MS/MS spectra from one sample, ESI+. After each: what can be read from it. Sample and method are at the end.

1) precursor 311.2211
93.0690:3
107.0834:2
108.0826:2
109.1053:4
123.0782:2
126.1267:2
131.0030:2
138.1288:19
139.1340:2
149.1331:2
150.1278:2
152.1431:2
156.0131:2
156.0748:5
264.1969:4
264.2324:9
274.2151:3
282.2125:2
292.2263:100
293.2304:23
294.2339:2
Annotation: Best ion formula, uncertain: C18H31O4+. This spectrum alone may not be enough to confirm it. Much of the strong signal is not assigned to this ion. RT = 274 s

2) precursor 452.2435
138.0564:6
219.0814:5
225.0951:5
237.0856:6
239.1046:6
251.0699:29 C16H11O3+
251.1019:8
252.0732:5
253.0862:59 C16H13O3+
254.0882:12
263.1036:4
265.0851:7 C17H13O3+
267.1004:5 C17H15O3+
279.1014:12 C18H15O3+
343.1631:4
349.1856:7 C19H27NO5+•
365.1709:8
366.1787:4
367.1871:4
375.1578:6 C24H23O4+ (loss of C3H11NO)
377.1777:54
378.1806:22
379.1802:5
395.1873:10
405.2515:6
434.2319:6 C27H32NO4+ (loss of H2O)
450.2847:4
452.2441:100 C27H34NO5+ precursor
Annotation: Best ion formula, uncertain: C27H34NO5+. RT = 290 s

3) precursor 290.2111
95.0877:2
118.0653:15 C8H8N+
132.0797:8 C9H10N+
133.0866:3
146.0959:15 C10H12N+
147.1034:4 C10H13N+•
160.1120:8 C11H14N+
188.1402:3
272.2018:9
290.2113:100 C18H28NO2+ precursor
Annotation: Ion C18H28NO2+, likely [M+H]+ of C18H27NO2; structure open. RT = 290 s

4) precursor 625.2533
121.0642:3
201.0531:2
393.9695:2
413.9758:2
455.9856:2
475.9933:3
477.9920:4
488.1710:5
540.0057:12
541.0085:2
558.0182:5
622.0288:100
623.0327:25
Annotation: Best ion formula, uncertain: C36H37N2O8+. Much of the strong signal is not assigned to this ion. RT = 291 s

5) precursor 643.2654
121.0644:14 C8H9O+
133.0265:19
137.0579:4
145.0265:6
149.0597:12 C9H9O2+
150.0664:6
161.0596:4 C10H9O2+
164.0702:7 C9H10NO2+
165.0514:8
175.0384:28 C10H7O3+
177.0542:62 C10H9O3+
201.0554:23
202.0547:5 C4H12NO8+
206.0754:3
292.0771:3
307.0967:4 C19H15O4+
312.1200:12 C15H20O7+•
313.1248:6 C10H21N2O9+
314.1402:8
325.1066:53 C19H17O5+
326.1110:12
338.1414:5
351.0805:3
462.1271:5
462.1920:100
463.1919:19
489.1712:4
643.2699:3 C36H39N2O9+ precursor
Annotation: Tentatively Cannabisin E, COc1cc(C(O)C(Oc2ccc(C=CC(=O)NCCc3ccc(O)cc3)cc2OC)C(=O)NCCc2ccc(O)cc2)ccc1O (C36H38N2O9, [M+H]+). RT = 293 s.
Ranked candidates for C36H38N2O9 [M+H]+: Cannabisin E, COc1cc(C(O)C(Oc2ccc(C=CC(=O)NCCc3ccc(O)cc3)cc2OC)C(=O)NCCc2ccc(O)cc2)ccc1O: 0.59; COc1cc(C=CC(=O)NCCc2ccc(O)cc2)cc(OC(C(=O)NCCc2ccc(O)cc2)C(O)c2ccc(O)c(OC)c2)c1: 0.11; none of these: 0.30

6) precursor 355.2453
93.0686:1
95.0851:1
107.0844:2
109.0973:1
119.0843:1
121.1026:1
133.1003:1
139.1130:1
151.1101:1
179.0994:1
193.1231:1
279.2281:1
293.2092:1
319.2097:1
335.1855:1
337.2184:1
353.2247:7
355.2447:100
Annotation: Ion formula C18H36NaO5+; adduct and structure open. This ion alone may not settle the call. RT = 309 s

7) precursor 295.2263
79.0551:24
81.0705:42 C6H9+
83.0854:20 C6H11+
91.0546:32 C7H7+
93.0698:64 C7H9+
95.0498:31 C6H7O+
95.0862:48 C7H11+
97.0651:23 C6H9O+
97.0995:25
105.0700:26 C8H9+
107.0849:42 C8H11+
109.1014:34 C8H13+
119.0845:41 C9H11+
121.1012:37 C9H13+
123.1173:20 C9H15+
125.0947:44
133.1004:43 C10H13+
135.1176:28
137.0958:21 C9H13O+
139.1091:18
145.0990:21
147.1158:62 C11H15+
149.0957:21 C10H13O+
151.1110:100 C10H15O+
161.1329:26 C12H17+
163.1094:23
165.1265:35 C11H17O+
277.2168:60 C18H29O2+ (loss of H2O)
Annotation: Ion C18H31O3+, likely [M+H]+ of C18H30O3; structure open. RT = 311 s

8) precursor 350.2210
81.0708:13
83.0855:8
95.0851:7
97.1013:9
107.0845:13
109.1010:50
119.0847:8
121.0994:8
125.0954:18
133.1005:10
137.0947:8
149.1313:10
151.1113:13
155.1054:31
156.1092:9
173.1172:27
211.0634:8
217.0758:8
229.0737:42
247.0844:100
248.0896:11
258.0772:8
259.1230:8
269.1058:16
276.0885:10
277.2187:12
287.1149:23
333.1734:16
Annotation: Fragments with one fitting formula: 173.1172 C9H17O3+, 149.1313 C11H17+, 133.1005 C10H13+, 119.0847 C9H11+, 109.1010 C8H13+, 107.0845 C8H11+, 97.1013 C7H13+, 95.0851 C7H11+, 83.0855 C6H11+. RT = 315 s

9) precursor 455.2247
97.1008:1 C7H13+
125.0970:4
171.1013:2 C9H15O3+
189.1123:3 C9H17O4+
211.0933:16 C9H16NaO4+
212.0925:1
245.1386:10 C12H21O5+
246.1414:2
267.1191:18 C12H20NaO5+
268.1187:3
301.0963:1
367.1753:1 C19H27O7+ (loss of C2H9NaO2)
383.1785:1
437.2158:1 C21H34NaO8+ (loss of H2O)
453.2154:2
455.2255:100 C21H36NaO9+ precursor
Annotation: Best ion formula, uncertain: C21H36NaO9+. RT = 319 s

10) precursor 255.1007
152.0596:29
153.0653:4
165.0690:13 C13H9+ (loss of C3H6O3)
166.0763:9
167.0840:21
168.0908:5
176.0639:13
177.0692:84 C14H9+ (loss of C2H6O3)
178.0746:7
180.0577:45
181.0630:7
193.0630:6
195.0796:100 C14H11O+ (loss of C2H4O2)
196.0829:13
205.0676:8
206.0704:4
208.0475:4
209.0521:4
221.0630:9
222.0667:4
223.0758:31 C15H11O2+ (loss of CH4O)
224.0772:5
225.0571:4
Annotation: Ion C16H15O3+, likely [M+H]+ of C16H14O3; structure open. RT = 322 s

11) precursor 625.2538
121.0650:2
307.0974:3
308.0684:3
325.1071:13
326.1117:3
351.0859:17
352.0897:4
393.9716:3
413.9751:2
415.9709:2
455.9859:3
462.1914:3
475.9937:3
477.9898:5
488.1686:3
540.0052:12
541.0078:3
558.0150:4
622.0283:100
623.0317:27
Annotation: Best ion formula, uncertain: C36H37N2O8+. Much of the strong signal is not assigned to this ion. RT = 322 s

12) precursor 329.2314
81.0691:16 C6H9+
91.0546:15 C7H7+
93.0698:18 C7H9+
95.0862:18 C7H11+
97.1003:19 C7H13+
107.0859:38 C8H11+
109.1021:36
121.1000:32 C9H13+
123.0791:15
125.0947:29
131.0864:18
133.1007:19 C10H13+
135.1136:14
139.1115:79 C9H15O+
149.0584:19 C9H9O2+
149.0956:17 C10H13O+
151.1128:33
155.1046:34
157.1223:69 C9H17O2+
165.1276:16 C11H17O+
173.1183:23
175.1091:18
193.1217:46
195.1369:19 C12H19O2+
211.1320:57 C12H19O3+
275.1982:23
293.2111:100 C18H29O3+ (loss of 2 H2O)
294.2146:20
Annotation: Ion C18H33O5+, likely [M+H]+ of C18H32O5; structure open. RT = 329 s

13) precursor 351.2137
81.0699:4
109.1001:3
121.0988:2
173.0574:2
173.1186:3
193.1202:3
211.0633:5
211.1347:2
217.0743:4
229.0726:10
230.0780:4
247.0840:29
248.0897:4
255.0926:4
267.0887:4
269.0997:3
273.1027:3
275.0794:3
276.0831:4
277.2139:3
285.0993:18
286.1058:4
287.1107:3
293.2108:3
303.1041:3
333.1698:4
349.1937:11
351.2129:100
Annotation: Ion formula C18H32NaO5+; adduct and structure open. This ion alone may not settle the call. RT = 330 s

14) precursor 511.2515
121.0994:5
139.1087:7
155.1059:9 C9H15O2+
157.1230:7
171.1008:5 C9H15O3+
193.1203:5
195.1385:5 C12H19O2+
211.0627:6 C13H9NO2+•
211.1327:8 C12H19O3+
229.0740:16 C13H11NO3+•
247.0852:54 C16H11N2O+
248.0877:10
249.1087:5
267.0912:4 C19H11N2+
267.1244:5 C15H15N4O+
277.2137:5 C14H25N6+
285.1015:20
293.2128:8
308.2175:4 C13H30N3O5+
323.1458:6
351.1906:7
367.1782:8
369.1959:15 C13H29N4O8+
385.1917:15
387.2032:52 C20H27N4O4+
388.2067:10
509.2400:7
511.2520:100 C22H35N6O8+ precursor
Annotation: Best ion formula, uncertain: C22H35N6O8+. This spectrum alone may not be enough to confirm it. RT = 331 s.
Ranked candidates for C22H34N6O8 [M+H]+: CC(NC(=O)C1CCCN1C(=O)CNC(=O)C1CC(O)CN1C(=O)C1CCCN1C(=O)CN)C(=O)O: 0.45; none of these: 0.55

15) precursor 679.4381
347.1820:5 C18H28NaO5+
349.1980:7 C18H30NaO5+
350.2000:2
351.2133:68 C18H32NaO5+
352.2181:12
353.2294:100
354.2320:13
369.1574:6
369.1948:3
387.2055:10
Annotation: Best ion formula, uncertain: C36H64NaO10+. RT = 332 s

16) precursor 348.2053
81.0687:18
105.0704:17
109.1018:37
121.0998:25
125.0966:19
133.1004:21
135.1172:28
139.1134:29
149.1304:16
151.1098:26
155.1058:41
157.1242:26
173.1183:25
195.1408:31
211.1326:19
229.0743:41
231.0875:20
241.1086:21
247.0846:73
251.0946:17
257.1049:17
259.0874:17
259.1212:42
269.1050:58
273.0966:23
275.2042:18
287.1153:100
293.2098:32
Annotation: Fragments with one fitting formula: 135.1172 C10H15+, 133.1004 C10H13+, 125.0966 C8H13O+, 109.1018 C8H13+, 105.0704 C8H9+. RT = 333 s

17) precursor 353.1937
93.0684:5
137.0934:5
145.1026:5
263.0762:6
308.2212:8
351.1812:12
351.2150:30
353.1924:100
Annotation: Best ion formula, uncertain: C17H30NaO6+. This ion alone may not settle the call. RT = 348 s

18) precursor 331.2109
79.0575:11
81.0702:9 C6H9+
83.0865:20
93.0691:14 C7H9+
97.0641:8 C6H9O+
97.1007:45 C7H13+
105.0307:8
105.0715:8
107.0856:43 C8H11+
109.1007:13 C8H13+
121.0996:19
125.0959:100 C8H13O+
126.0991:14
133.1002:11 C10H13+
135.0828:11
137.0974:9
139.0734:15
139.1125:12
145.1016:8 C11H13+
149.0589:45 C9H9O2+
149.0983:11
151.1087:9
153.0892:32
161.0954:9 C11H13O+
171.1010:39 C9H15O3+
189.1122:58 C9H17O4+
193.1222:8
277.1778:12 C17H25O3+ (loss of 3 H2O)
Annotation: Ion C17H31O6+, likely [M+H]+ of C17H30O6; structure open. RT = 348 s

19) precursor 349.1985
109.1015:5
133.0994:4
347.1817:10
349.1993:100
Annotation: Best ion formula, uncertain: C18H30NaO5+. RT = 351 s

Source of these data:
Source given for the study: food metagenome
Mass spectrometer: maXis
Food type: Poppy_seeds
Material: poppy seeds
Method: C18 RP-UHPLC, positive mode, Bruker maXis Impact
Setting: food
Extract: ethanol
Title: GFOP - Food subset - Ion Identity Networking
Tags: GFOP, Food, FoodOmics, untargeted metabolomics
